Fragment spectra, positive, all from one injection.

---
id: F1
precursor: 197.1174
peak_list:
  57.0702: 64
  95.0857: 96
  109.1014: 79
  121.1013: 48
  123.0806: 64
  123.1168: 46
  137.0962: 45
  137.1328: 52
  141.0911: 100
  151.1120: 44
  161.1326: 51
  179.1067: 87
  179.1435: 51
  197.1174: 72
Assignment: C11H17O3+; most likely C11H16O3 as [M+H]+. No structure assigned. RT = 587 s.
Peak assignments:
  57.0702 = C4H9+ loss of C7H8O3
  95.0857 = C7H11+ loss of C4H6O3
  109.1014 = C8H13+ loss of C3H4O3
  123.0806 = C8H11O+ loss of C3H6O2
  123.1168 = C9H15+ loss of C2H2O3
  137.0962 = C9H13O+ loss of C2H4O2
  141.0911 = C8H13O2+ loss of C3H4O
  151.1120 = C10H15O+ loss of CH2O2
  179.1067 = C11H15O2+ loss of H2O
  197.1174 = C11H17O3+ precursor

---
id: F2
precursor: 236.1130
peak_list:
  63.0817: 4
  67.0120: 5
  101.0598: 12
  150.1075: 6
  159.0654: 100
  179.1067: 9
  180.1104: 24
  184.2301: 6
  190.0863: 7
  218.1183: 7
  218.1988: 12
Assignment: Tentatively triacetin, CC(=O)OCC(COC(C)=O)OC(C)=O (C9H14O6, [M+NH4]+). The call may need more than this one scan. RT = 603 s.
Peak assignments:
  101.0598 = C5H9O2+ loss of C4H9NO4
  159.0654 = C7H11O4+ loss of C2H7NO2
Candidates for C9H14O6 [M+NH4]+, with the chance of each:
  54% triacetin, CC(=O)OCC(COC(C)=O)OC(C)=O
  6% 1,1-diacetyloxypropan-2-yl acetate, CC(=O)OC(C)C(OC(C)=O)OC(C)=O
  40% something else

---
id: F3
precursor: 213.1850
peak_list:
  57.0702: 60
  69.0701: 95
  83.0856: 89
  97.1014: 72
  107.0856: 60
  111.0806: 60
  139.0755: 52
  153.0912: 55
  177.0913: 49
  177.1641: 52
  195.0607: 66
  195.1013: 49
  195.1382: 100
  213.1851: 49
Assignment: C13H25O2+; most likely C13H24O2 as [M+H]+. No structure assigned. RT = 590 s.
Peak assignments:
  57.0702 = C4H9+ loss of C9H16O2
  69.0701 = C5H9+ loss of C8H16O2
  83.0856 = C6H11+ loss of C7H14O2
  97.1014 = C7H13+ loss of C6H12O2
  107.0856 = C8H11+ loss of C5H14O2
  111.0806 = C7H11O+ loss of C6H14O
  177.1641 = C13H21+ loss of 2 H2O
  213.1851 = C13H25O2+ precursor

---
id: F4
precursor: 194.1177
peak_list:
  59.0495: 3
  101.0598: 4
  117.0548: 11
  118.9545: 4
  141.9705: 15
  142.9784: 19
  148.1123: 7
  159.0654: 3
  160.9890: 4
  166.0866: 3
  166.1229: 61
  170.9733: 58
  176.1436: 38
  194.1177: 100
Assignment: C11H16NO2+; most likely C11H15NO2 as [M+H]+. No structure assigned. RT = 639 s

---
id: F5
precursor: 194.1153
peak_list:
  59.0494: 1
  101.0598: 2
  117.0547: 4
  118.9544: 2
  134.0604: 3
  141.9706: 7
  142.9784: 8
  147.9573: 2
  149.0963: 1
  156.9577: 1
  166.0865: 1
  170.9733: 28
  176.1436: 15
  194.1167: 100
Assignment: Ion formula C9H17NNaO2+; adduct and structure open. This ion alone may not settle the call. RT = 609 s

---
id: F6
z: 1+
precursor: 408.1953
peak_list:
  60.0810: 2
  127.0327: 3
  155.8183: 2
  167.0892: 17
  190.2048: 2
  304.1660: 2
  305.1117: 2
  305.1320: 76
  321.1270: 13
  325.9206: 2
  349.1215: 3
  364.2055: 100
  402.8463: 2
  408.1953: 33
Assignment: Best ion formula, uncertain: C20H30N3O4S+. RT = 611 s.
Peak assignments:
  167.0892 = C10H15S+
  305.1320 = C16H21N2O2S+ loss of C4H9NO2
  321.1270 = C16H21N2O3S+ loss of C4H9NO
  364.2055 = C19H30N3O2S+ loss of CO2
  408.1953 = C20H30N3O4S+ precursor

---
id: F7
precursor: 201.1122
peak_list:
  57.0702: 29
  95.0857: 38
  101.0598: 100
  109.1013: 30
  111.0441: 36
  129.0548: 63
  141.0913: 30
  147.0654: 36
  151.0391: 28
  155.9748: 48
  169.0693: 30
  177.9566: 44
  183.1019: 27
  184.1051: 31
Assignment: Possibly a dimer of the ion at 101.0598. Neutral losses: H2O to 183.1019, C2H4O2 to 141.0913. By mass alone: 147.0654 C6H11O4+, 141.0913 C8H13O2+, 129.0548 C6H9O3+, 111.0441 C6H7O2+, 109.1013 C8H13+, 101.0598 C5H9O2+, 95.0857 C7H11+, 57.0702 C4H9+. No formula scored well. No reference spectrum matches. RT = 599 s

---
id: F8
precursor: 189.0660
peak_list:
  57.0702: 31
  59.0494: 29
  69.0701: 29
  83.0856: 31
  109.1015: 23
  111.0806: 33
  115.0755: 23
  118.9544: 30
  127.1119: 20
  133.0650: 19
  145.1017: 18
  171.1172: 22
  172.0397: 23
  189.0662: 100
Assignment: Neutral losses: NH3 to 172.0397. By mass alone: 115.0755 C6H11O2+, 111.0806 C7H11O+, 109.1015 C8H13+, 83.0856 C6H11+, 69.0701 C5H9+, 59.0494 C3H7O+, 57.0702 C4H9+. No formula scored well. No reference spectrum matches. RT = 621 s

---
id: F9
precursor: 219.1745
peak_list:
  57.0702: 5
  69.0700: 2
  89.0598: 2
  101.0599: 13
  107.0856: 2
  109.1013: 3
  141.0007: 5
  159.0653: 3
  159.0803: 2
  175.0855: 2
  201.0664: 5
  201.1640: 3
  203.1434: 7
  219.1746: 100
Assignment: Best ion formula, uncertain: C15H23O+. RT = 624 s

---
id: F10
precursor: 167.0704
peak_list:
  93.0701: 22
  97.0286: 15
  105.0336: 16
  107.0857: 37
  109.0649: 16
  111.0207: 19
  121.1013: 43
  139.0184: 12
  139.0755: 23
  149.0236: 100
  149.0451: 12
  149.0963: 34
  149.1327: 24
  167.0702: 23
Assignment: C9H11O3+; most likely C9H10O3 as [M+H]+. No structure assigned. RT = 597 s

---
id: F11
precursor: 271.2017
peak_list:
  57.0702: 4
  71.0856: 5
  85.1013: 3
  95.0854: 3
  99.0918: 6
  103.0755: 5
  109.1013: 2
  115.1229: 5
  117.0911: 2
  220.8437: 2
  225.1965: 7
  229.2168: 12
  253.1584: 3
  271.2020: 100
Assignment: Best ion formula, uncertain: C14H27N2O3+. The call may need more than this one scan. RT = 632 s.
Peak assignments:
  57.0702 = C4H9+
  71.0856 = C5H11+
  85.1013 = C6H13+ loss of C8H14N2O3
  95.0854 = C7H11+ loss of C7H16N2O3
  99.0918 = C5H11N2+ loss of C9H16O3
  103.0755 = C5H11O2+ loss of C9H16N2O
  109.1013 = C8H13+ loss of C6H14N2O3
  115.1229 = C6H15N2+ loss of C8H12O3
  117.0911 = C6H13O2+ loss of C8H14N2O
  225.1965 = C13H25N2O+ loss of CH2O2
  271.2020 = C14H27N2O3+ precursor
Candidates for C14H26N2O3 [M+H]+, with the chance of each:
  11% CC1(C)CC(N(C=O)CCCC(=O)O)CC(C)(C)N1 (in silico)
  4% CC1(C)CC(NC(=O)CCCC(=O)O)CC(C)(C)N1
  85% something else

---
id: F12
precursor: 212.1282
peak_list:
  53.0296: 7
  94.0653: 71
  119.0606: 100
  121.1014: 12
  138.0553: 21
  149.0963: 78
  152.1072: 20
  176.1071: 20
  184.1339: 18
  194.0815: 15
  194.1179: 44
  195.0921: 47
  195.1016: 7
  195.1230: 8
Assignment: Neutral losses: H2O to 194.1179, CO to 184.1339, 2 H2O to 176.1071, C2H4O2 to 152.1072. By mass alone: 152.1072 C9H14NO+, 149.0963 C10H13O+, 138.0553 C7H8NO2+, 94.0653 C6H8N+. No formula scored well. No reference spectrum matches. RT = 614 s

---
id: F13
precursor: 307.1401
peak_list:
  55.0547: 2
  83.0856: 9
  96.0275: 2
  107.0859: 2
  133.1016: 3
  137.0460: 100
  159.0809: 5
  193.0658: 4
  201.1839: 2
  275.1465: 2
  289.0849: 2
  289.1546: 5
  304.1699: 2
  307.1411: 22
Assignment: Candidate ion formulas, none certain: C14H19N4O4+ 0.63. If right, neutral C14H18N4O4, [M+H]+. Assuming C14H19N4O4+: fragments: 159.0809 C11H11O+, 137.0460 C5H5N4O+, 83.0856 C6H11+. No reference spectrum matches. RT = 602 s

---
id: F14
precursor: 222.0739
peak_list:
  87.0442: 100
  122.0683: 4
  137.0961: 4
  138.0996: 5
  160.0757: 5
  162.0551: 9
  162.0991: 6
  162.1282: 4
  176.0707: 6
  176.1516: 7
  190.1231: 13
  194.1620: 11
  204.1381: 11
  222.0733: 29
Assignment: C9H13NNaO4+; most likely C9H13NO4 as [M+Na]+. No structure assigned. This ion alone may not settle the call. RT = 610 s.
Peak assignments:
  87.0442 = C4H7O2+ loss of C5H6NNaO2
  162.0551 = C9H8NO2+ loss of H5NaO2
  222.0733 = C9H13NNaO4+ precursor

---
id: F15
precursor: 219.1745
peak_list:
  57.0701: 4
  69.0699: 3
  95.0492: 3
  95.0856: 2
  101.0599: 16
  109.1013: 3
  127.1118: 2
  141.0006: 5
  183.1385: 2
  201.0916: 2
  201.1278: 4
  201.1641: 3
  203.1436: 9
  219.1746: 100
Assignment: Ion formula C15H23O+; adduct and structure open. RT = 575 s.
Peak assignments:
  57.0701 = C4H9+ loss of C11H14O
  69.0699 = C5H9+ loss of C10H14O
  95.0492 = C6H7O+ loss of C9H16
  95.0856 = C7H11+ loss of C8H12O
  109.1013 = C8H13+ loss of C7H10O
  127.1118 = C8H15O+ loss of C7H8
  201.1641 = C15H21+ loss of H2O
  203.1436 = C14H19O+ loss of CH4
  219.1746 = C15H23O+ precursor

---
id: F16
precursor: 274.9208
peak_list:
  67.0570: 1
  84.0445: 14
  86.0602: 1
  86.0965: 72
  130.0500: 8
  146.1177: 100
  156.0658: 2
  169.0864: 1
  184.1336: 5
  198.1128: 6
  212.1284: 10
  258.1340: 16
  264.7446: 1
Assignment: No formula scored well. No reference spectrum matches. RT = 600 s

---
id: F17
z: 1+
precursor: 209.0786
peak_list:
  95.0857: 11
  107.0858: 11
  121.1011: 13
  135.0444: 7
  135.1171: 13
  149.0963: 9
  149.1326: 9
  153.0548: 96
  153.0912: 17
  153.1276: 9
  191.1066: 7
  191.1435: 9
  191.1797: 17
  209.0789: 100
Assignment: C9H14NaO4+; most likely C9H14O4 as [M+Na]+. No structure assigned. This ion alone may not settle the call. RT = 640 s.
Peak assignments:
  95.0857 = C7H11+ loss of C2H3NaO4
  107.0858 = C8H11+ loss of CH3NaO4
  135.0444 = C8H7O2+ loss of CH7NaO2
  153.0548 = C8H9O3+ loss of CH5NaO
  209.0789 = C9H14NaO4+ precursor

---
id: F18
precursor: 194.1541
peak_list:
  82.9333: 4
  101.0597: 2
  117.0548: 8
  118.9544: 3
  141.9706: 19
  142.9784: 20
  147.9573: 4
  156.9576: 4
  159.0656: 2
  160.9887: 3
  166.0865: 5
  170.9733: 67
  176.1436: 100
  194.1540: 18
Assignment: C12H20NO+; most likely C12H19NO as [M+H]+. No structure assigned. RT = 576 s

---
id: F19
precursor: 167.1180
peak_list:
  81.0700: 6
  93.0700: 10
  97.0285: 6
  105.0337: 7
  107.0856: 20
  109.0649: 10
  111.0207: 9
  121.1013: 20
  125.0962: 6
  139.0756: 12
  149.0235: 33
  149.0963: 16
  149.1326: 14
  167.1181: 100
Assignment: Best ion formula, uncertain: C9H15N2O+. RT = 602 s

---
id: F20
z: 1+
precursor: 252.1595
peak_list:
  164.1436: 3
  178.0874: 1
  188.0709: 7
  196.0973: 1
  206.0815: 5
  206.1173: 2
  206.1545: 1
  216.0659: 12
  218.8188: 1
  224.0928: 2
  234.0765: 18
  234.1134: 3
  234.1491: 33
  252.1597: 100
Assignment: C14H22NO3+; most likely C14H21NO3 as [M+H]+. No structure assigned. RT = 619 s

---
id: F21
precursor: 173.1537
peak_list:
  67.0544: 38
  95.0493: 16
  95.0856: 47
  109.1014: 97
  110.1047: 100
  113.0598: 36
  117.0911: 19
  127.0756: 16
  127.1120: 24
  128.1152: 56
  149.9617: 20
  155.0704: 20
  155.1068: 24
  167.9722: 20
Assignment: C10H21O2+; most likely C10H20O2 as [M+H]+. No structure assigned. RT = 610 s

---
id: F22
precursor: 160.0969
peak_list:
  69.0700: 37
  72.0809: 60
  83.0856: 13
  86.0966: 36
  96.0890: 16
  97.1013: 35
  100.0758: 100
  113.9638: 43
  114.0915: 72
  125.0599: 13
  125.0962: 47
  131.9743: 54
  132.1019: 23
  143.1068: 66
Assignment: C7H14NO3+; most likely C7H13NO3 as [M+H]+. No structure assigned. RT = 610 s.
Peak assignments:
  69.0700 = C5H9+ loss of C2H5NO3
  72.0809 = C4H10N+ loss of C3H4O3
  83.0856 = C6H11+ loss of CH3NO3
  86.0966 = C5H12N+ loss of C2H2O3
  100.0758 = C5H10NO+ loss of C2H4O2
  114.0915 = C6H12NO+ loss of CH2O2
  125.0599 = C7H9O2+ loss of H2O + NH3
  132.1019 = C6H14NO2+ loss of CO

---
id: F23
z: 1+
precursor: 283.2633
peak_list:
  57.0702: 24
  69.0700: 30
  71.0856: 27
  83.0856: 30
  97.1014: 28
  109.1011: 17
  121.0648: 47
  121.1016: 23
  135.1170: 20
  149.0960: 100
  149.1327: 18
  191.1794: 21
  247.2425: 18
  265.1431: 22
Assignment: C18H35O2+; most likely C18H34O2 as [M+H]+. No structure assigned. RT = 634 s.
Peak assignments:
  57.0702 = C4H9+
  69.0700 = C5H9+
  71.0856 = C5H11+
  83.0856 = C6H11+
  97.1014 = C7H13+ loss of C11H22O2
  109.1011 = C8H13+ loss of C10H22O2
  135.1170 = C10H15+ loss of C8H20O2
  149.1327 = C11H17+ loss of C7H18O2
  247.2425 = C18H31+ loss of 2 H2O

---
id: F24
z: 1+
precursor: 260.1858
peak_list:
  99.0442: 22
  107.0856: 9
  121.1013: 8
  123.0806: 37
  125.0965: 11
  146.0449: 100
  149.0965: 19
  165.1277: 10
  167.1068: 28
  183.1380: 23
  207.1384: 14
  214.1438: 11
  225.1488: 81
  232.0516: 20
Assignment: Best ion formula, uncertain: C13H26NO4+. RT = 598 s.
Peak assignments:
  99.0442 = C5H7O2+ loss of C8H19NO2
  107.0856 = C8H11+ loss of C5H15NO4
  123.0806 = C8H11O+ loss of C5H15NO3
  125.0965 = C8H13O+ loss of C5H13NO3
  149.0965 = C10H13O+ loss of C3H13NO3
  165.1277 = C11H17O+ loss of C2H9NO3
  167.1068 = C10H15O2+ loss of C3H11NO2
  183.1380 = C11H19O2+ loss of C2H7NO2
  207.1384 = C13H19O2+ loss of 2 H2O + NH3
  214.1438 = C11H20NO3+ loss of C2H6O
  225.1488 = C13H21O3+ loss of H2O + NH3

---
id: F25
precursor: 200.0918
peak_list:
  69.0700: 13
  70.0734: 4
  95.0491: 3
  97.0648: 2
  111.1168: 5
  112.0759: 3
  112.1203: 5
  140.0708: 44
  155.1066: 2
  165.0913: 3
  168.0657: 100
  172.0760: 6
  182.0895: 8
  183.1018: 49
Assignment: C9H14NO4+; most likely C9H13NO4 as [M+H]+. No structure assigned. RT = 599 s.
Peak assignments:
  69.0700 = C5H9+ loss of C4H5NO4
  140.0708 = C7H10NO2+ loss of C2H4O2
  168.0657 = C8H10NO3+ loss of CH4O

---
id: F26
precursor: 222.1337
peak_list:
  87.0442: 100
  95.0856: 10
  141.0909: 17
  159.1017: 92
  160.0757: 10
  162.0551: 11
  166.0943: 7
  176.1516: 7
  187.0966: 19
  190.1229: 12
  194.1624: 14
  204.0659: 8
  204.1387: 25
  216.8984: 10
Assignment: C9H20NO5+; most likely C9H16O5 as [M+NH4]+. No structure assigned. RT = 631 s.
Peak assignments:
  87.0442 = C4H7O2+ loss of C5H13NO3
  95.0856 = C7H11+ loss of C2H9NO5
  141.0909 = C8H13O2+ loss of CH7NO3
  159.1017 = C8H15O3+ loss of CH5NO2
  187.0966 = C9H15O4+ loss of H2O + NH3

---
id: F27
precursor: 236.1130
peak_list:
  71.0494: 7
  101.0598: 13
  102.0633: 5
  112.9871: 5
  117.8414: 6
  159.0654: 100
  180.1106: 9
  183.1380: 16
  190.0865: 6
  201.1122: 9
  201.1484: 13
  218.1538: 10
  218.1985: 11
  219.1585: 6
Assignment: Tentatively triacetin, CC(=O)OCC(COC(C)=O)OC(C)=O or a related isomer (C9H14O6, [M+NH4]+). RT = 581 s.
Peak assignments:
  71.0494 = C4H7O+ loss of C5H11NO5
  101.0598 = C5H9O2+ loss of C4H9NO4
  112.9871 = C4HO4+ loss of C5H17NO2
  159.0654 = C7H11O4+ loss of C2H7NO2
Candidates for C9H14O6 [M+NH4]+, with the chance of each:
  32% triacetin, CC(=O)OCC(COC(C)=O)OC(C)=O
  19% 1,1-diacetyloxypropan-2-yl acetate, CC(=O)OC(C)C(OC(C)=O)OC(C)=O
  49% something else

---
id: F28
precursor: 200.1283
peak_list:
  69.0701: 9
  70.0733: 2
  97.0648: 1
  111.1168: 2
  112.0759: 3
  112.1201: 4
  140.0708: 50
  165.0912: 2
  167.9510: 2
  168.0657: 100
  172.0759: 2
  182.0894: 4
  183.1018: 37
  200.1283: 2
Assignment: Ion formula C10H18NO3+; adduct and structure open. Some main peaks are unassigned, so the spectrum may be mixed. RT = 603 s

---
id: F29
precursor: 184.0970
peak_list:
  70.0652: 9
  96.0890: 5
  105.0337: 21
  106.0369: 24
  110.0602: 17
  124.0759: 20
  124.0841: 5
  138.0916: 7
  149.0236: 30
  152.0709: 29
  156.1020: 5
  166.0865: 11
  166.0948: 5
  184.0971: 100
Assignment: C9H14NO3+; most likely C9H13NO3 as [M+H]+. No structure assigned. RT = 580 s.
Peak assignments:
  70.0652 = C4H8N+ loss of C5H6O3
  105.0337 = C7H5O+ loss of C2H9NO2
  110.0602 = C6H8NO+ loss of C3H6O2
  124.0759 = C7H10NO+ loss of C2H4O2
  138.0916 = C8H12NO+ loss of CH2O2
  152.0709 = C8H10NO2+ loss of CH4O
  156.1020 = C8H14NO2+ loss of CO
  166.0865 = C9H12NO2+ loss of H2O
  184.0971 = C9H14NO3+ precursor

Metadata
Listed for the study as a whole: Synechococcus, environmental samples
MS platform: Q Exactive HF
Preparation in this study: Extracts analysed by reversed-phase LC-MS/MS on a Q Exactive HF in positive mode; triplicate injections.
Run details: material: algae extract; method: positive mode LC-MS/MS, Q Exactive HF
Data set: DOM Interlab-LCMS 2021 - Lab24
Repository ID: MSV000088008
